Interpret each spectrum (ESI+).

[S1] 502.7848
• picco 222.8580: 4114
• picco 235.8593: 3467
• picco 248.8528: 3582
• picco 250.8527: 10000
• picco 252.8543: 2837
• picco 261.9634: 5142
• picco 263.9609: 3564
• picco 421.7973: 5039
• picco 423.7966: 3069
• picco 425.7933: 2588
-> Reads as inorganic or metal-containing ion. Confidence 0.80. RT = 414 s

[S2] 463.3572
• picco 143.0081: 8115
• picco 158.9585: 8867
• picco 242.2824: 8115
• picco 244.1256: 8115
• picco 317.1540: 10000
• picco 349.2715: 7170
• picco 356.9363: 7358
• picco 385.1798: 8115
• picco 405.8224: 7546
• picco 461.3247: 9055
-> Ion formula probably C30H48NaO2+. Another ion of the same compound would help confirm this. Much of the strong signal is not assigned to this ion. RT = 555 s

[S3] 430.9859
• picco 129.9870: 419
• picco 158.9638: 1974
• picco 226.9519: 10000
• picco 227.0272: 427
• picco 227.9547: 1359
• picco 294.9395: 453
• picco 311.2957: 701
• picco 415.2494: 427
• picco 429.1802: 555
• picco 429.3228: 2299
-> Reads as inorganic or metal-containing ion. This scan alone may not settle the call. Confidence 0.51. RT = 738 s

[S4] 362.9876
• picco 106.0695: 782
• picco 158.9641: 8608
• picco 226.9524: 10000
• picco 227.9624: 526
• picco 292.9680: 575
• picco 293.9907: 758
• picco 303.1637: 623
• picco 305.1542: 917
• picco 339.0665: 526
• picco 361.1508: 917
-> Reads as inorganic or metal-containing ion. Confidence 0.80. RT = 739 s

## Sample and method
Sample origin: Cyanobacteria
Mass spectrometer: maXis
Preparation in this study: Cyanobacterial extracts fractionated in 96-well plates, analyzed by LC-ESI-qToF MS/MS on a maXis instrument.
Method: LC-ESI-qToF MS/MS, maXis
Project: Cyanobacteria
